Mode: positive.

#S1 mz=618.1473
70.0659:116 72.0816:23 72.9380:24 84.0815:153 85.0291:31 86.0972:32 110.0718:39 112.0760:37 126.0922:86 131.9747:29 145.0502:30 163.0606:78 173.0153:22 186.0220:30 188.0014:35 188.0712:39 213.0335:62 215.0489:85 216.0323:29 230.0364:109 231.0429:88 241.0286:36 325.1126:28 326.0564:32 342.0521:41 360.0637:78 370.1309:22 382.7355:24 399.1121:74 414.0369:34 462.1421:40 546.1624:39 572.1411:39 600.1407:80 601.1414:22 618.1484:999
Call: Low-mass fragments fit 163.0606 C6H11O5+, 145.0502 C6H9O4+, 126.0922 C7H12NO+, 112.0760 C6H10NO+, 110.0718 C5H8N3+, 86.0972 C5H12N+, 85.0291 C4H5O2+, 84.0815 C5H10N+, 70.0659 C4H8N+. It comes off at 5.0 min.

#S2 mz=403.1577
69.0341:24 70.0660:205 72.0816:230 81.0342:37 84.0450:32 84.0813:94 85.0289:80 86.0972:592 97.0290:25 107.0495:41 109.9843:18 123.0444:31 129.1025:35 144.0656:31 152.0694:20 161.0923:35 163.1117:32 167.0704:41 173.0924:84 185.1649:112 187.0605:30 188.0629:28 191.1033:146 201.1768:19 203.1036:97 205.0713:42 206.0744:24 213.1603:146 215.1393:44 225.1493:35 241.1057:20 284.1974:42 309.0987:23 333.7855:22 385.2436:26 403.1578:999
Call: Low-mass fragments fit 129.1025 C6H13N2O+, 123.0444 C7H7O2+, 107.0495 C7H7O+, 86.0972 C5H12N+, 85.0289 C4H5O2+, 84.0813 C5H10N+, 84.0450 C4H6NO+, 81.0342 C5H5O+, 72.0816 C4H10N+. It comes off at 5.1 min.

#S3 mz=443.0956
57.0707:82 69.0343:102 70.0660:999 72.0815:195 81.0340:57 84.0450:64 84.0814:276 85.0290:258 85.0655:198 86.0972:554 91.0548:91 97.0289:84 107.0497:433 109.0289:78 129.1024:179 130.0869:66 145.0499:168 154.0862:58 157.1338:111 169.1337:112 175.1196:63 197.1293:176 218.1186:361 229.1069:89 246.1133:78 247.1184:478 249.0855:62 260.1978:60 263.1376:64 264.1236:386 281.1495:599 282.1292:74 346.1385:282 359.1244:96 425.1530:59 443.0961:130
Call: Low-mass fragments fit 130.0869 C6H12NO2+, 129.1024 C6H13N2O+, 109.0289 C6H5O2+, 107.0497 C7H7O+, 97.0289 C5H5O2+, 91.0548 C7H7+, 86.0972 C5H12N+, 85.0655 C5H9O+, 85.0290 C4H5O2+, 84.0814 C5H10N+, 84.0450 C4H6NO+, 81.0340 C5H5O+, 72.0815 C4H10N+, 70.0660 C4H8N+. It comes off at 5.1 min.

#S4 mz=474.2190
61.0291:55[C2H5O2+] 69.0342:223[C4H5O+] 70.0660:386 72.0816:824 73.0654:212[C4H9O+] 81.0342:118[C5H5O+] 84.0449:61 84.0816:490 85.0292:503[C4H5O2+] 86.0972:829 97.0291:249[C5H5O2+] 102.0552:75 107.0498:306[C7H7O+] 109.0289:99[C6H5O2+] 110.0718:779 127.0393:472[C6H7O3+] 129.1028:977 130.1058:54 133.0865:218[C6H13O3+] 145.0498:220[C6H9O4+] 156.0774:999 163.0604:307[C6H11O5+] 185.1650:55 187.0594:80 194.1634:52 201.1247:80 205.0709:240[C8H13O6+] 217.1194:74 313.1211:68 327.1343:100 368.2320:424 369.2315:95 391.1389:81 421.1448:98 431.7814:54 458.9409:59
Call: Composition C18H36NO13+; not identified further. This scan alone may not settle the call. It comes off at 5.1 min.

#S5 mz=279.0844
57.0708:126[C4H9+] 70.0659:27 84.0814:25 85.0291:46[C4H5O2+] 86.0973:53 101.0241:25 107.0497:35 126.0920:25 127.0392:43[C6H7O3+] 137.0602:27 149.0238:999[C8H5O3+] 150.0272:52 167.0342:42[C8H7O4+] 261.1238:30 262.1079:35 279.0854:175[C12H16NaO6+ precursor]
Call: Likely formula C12H16O6 ([M+Na]+, ion C12H16NaO6+). This ion alone may not settle the call. It comes off at 5.2 min.

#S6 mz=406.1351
70.0660:399 72.0815:218 81.0341:64[C5H5O+] 84.0452:60 84.0814:67 85.0291:192[C4H5O2+] 86.0970:266 91.0552:42[C7H7+] 96.0449:62 97.0290:202[C5H5O2+] 99.0447:51[C5H7O2+] 107.0496:339[C7H7O+] 120.0811:64 123.0447:999[C7H7O2+] 126.0554:197 127.0394:95[C6H7O3+] 130.0502:61 137.0599:213[C8H9O2+] 138.0549:60 151.0775:50 154.0869:64[C8H12NO2+] 173.1287:60 209.0797:62 227.0896:50
Call: Ion formula probably C16H24NO11+. It comes off at 5.3 min.

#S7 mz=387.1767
69.0342:61[C4H5O+] 70.0660:217[C4H8N+] 80.0502:97[C5H6N+] 81.0343:173[C5H5O+] 82.0658:54[C5H8N+] 84.0450:68[C4H6NO+] 84.0814:65[C5H10N+] 85.0291:74[C4H5O2+] 86.0972:201[C5H12N+] 95.0497:61[C6H7O+] 96.0449:71[C5H6NO+] 97.0291:98[C5H5O2+] 107.0498:140[C7H7O+] 108.0453:113[C6H6NO+] 111.0447:60[C6H7O2+] 132.0809:54[C9H10N+] 134.0970:999[C9H12N+] 135.1002:74 136.1127:118[C9H14N+] 146.0969:58[C10H12N+] 161.1077:368[C10H13N2+] 162.0920:125[C10H12NO+] 163.1119:57 164.1069:61[C10H14NO+] 197.1292:106[C10H17N2O2+] 225.1245:156[C11H17N2O3+] 241.1340:56[C15H17N2O+] 269.1289:81[C16H17N2O2+] 287.1396:73[C16H19N2O3+] 303.1345:561[C16H19N2O4+ loss of CH8O4] 304.1388:105 333.1458:351[C17H21N2O5+ loss of 3 H2O] 334.1481:86 351.1564:230[C17H23N2O6+ loss of 2 H2O] 369.1666:461[C17H25N2O7+ loss of H2O] 370.1703:117
Call: Ion formula probably C17H27N2O8+. It comes off at 5.4 min.

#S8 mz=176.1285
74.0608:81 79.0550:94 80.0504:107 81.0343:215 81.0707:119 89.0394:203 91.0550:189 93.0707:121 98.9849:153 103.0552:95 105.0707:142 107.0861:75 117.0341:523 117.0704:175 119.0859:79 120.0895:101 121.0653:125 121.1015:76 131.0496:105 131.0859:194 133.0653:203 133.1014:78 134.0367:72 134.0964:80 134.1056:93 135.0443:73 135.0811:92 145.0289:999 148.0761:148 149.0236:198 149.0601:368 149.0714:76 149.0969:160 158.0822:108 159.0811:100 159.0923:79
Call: Ion formula probably C8H18NO3+. Some main peaks are unassigned, so the spectrum may be mixed. It comes off at 5.8 min.

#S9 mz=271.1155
67.0552:49[C5H7+] 69.0342:39[C4H5O+] 69.0708:60[C5H9+] 71.0500:83[C4H7O+] 79.0550:47[C6H7+] 81.0707:140[C6H9+] 83.0499:71[C5H7O+] 93.0706:82[C7H9+] 95.0500:48[C6H7O+] 95.0864:77[C7H11+] 97.0655:86[C6H9O+] 99.0813:62[C6H11O+] 105.0706:71[C8H9+] 107.0862:89[C8H11+] 109.0652:61[C7H9O+] 109.1018:134[C8H13+] 113.0716:57 119.0859:41[C9H11+] 121.1019:56[C9H13+] 123.0808:37[C8H11O+] 125.0964:39[C8H13O+] 127.1123:92[C8H15O+] 133.1014:38[C10H13+] 137.0966:154[C9H13O+] 147.1171:41 149.0967:83[C10H13O+] 155.1069:57[C9H15O2+] 155.1182:190 167.1073:51[C10H15O2+] 217.1591:37 223.1700:60 235.1335:46 235.1693:101 253.1805:68 254.1506:107 271.1159:999[C11H20NaO6+ precursor]
Call: Composition C11H20NaO6+; not identified further. This ion alone may not settle the call. It comes off at 5.9 min.

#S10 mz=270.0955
57.0344:25 73.0292:364[C3H5O2+] 75.0448:34 79.0550:48[C6H7+] 91.0397:32 91.0549:26 105.0706:24 107.0497:339[C7H7O+] 108.0528:27 110.0368:41 111.0446:55[C6H7O2+] 122.0277:67 123.0444:21 125.0602:474[C7H9O2+] 147.0656:49[C6H11O4+] 149.0602:98[C9H9O2+] 151.0394:999[C8H7O3+] 151.0753:66[C9H11O2+] 154.0844:22 157.0112:55[C4H6NaO5+] 163.0757:34 179.0708:274[C10H11O3+ loss of H6NNaO3] 197.0813:256[C10H13O4+ loss of H4NNaO2] 225.0763:55 235.1331:23 253.1074:37 270.0949:250[C10H17NNaO6+ precursor]
Call: Ion formula probably C10H17NNaO6+. This ion alone may not settle the call. It comes off at 6.0 min.

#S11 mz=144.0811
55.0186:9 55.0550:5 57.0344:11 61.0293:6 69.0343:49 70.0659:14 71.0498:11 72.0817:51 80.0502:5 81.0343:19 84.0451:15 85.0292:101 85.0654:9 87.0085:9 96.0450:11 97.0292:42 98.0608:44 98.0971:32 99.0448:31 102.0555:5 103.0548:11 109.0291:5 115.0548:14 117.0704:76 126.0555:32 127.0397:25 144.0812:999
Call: Ion formula probably C10H10N+. This spectrum alone may not be enough to confirm it. It comes off at 6.0 min.

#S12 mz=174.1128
67.0550:63[C5H7+] 68.0502:92[C4H6N+] 69.0707:999[C5H9+] 70.0661:148[C4H8N+] 70.0739:62 80.0503:302[C5H6N+ loss of C3H10O3] 81.0341:66[C5H5O+ loss of C3H11NO2] 81.0706:81[C6H9+ loss of C2H7NO3] 84.0814:96[C5H10N+ loss of C3H6O3] 87.0447:102[C4H7O2+ loss of C4H9NO] 87.0812:139[C5H11O+ loss of C3H5NO2] 91.0549:154[C7H7+ loss of CH9NO3] 93.0706:67[C7H9+ loss of CH7NO3] 95.0862:73[C7H11+ loss of CH5NO3] 98.9849:449 105.0705:222 108.0451:122[C6H6NO+ loss of C2H10O2] 110.0606:89[C6H8NO+ loss of C2H8O2] 116.0710:66[C5H10NO2+ loss of C3H6O] 118.0655:65 119.0861:462 126.0557:112[C6H8NO2+ loss of C2H8O] 128.0713:108[C6H10NO2+ loss of C2H6O] 128.1076:79[C7H14NO+ loss of CH2O2] 130.0327:68 131.0859:100 132.0895:210 133.1017:361 146.0606:64 146.1055:84 147.0810:80 147.0922:86 147.1176:144 156.1025:76[C8H14NO2+ loss of H2O] 159.1130:131 174.1131:117[C8H16NO3+ precursor]
Call: Likely formula C8H15NO3 ([M+H]+, ion C8H16NO3+). It comes off at 6.1 min.

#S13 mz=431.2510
69.0707:51[C5H9+] 70.0659:92[C4H8N+] 72.0816:415[C4H10N+] 84.0450:91[C4H6NO+] 84.0816:32 85.0291:55[C4H5O2+] 86.0972:999[C5H12N+] 87.1004:64 90.0555:25 97.0289:28 102.0554:57[C4H8NO2+] 107.0498:300[C7H7O+] 110.0719:222[C5H8N3+] 115.0397:25 123.0444:77[C7H7O2+] 129.1025:68[C6H13N2O+] 133.0496:62[C5H9O4+] 136.0761:25 138.0916:25 143.1180:87[C7H15N2O+] 148.0606:62[C5H10NO4+] 157.1339:69[C8H17N2O+] 171.1134:73[C8H15N2O2+] 183.1132:50[C9H15N2O2+] 185.1660:60[C10H21N2O+] 201.0867:95 201.1235:65[C9H17N2O3+] 203.1389:106 213.1597:26 219.0980:82[C8H15N2O5+] 229.1180:24 235.0603:51 261.1446:122 284.1978:50[C14H26N3O3+] 301.1291:28 342.2035:50[C16H28N3O5+ loss of C3H7NO2]
Call: Tentatively CCC(C)C(N)C(=O)NC(C)C(=O)NC(C(=O)NC(CCC(=O)O)C(=O)O)C(C)C or a related isomer (C19H34N4O7, [M+H]+). It comes off at 6.1 min.

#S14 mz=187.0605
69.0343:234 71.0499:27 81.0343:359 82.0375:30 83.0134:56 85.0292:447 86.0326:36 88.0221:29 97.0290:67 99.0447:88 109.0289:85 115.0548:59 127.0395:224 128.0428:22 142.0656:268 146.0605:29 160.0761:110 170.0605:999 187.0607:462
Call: Composition C8H11O5+; not identified further. It comes off at 6.1 min.

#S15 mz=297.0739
69.0341:42[C4H5O+] 70.0658:46 73.0292:21 81.0341:22 84.0813:21 85.0291:38 86.0606:40 87.0447:41[C4H7O2+] 88.0764:95 89.0604:25 91.0550:110[C7H7+] 93.0706:82[C7H9+] 95.0498:37 102.0374:43 103.0398:81[C4H7O3+] 103.0548:47[C8H7+] 107.0498:481[C7H7O+] 119.0861:39 121.0653:999[C8H9O+] 122.0687:38 127.0397:21 128.0530:51 135.0445:354[C8H7O2+] 136.0623:259 153.0548:38 160.0397:215 174.0583:127 192.0694:222 256.0981:146 261.1489:51 270.1136:22 279.1601:22 280.0972:485 281.1008:112 297.0726:76[C12H18KO6+ precursor]
Call: Likely formula C12H18O6 ([M+K]+, ion C12H18KO6+). This ion alone may not settle the call. It comes off at 6.3 min.

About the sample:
Organism or sample type: Cyrtopodium glutiniferum
MS platform: Q Exactive Plus
Preparation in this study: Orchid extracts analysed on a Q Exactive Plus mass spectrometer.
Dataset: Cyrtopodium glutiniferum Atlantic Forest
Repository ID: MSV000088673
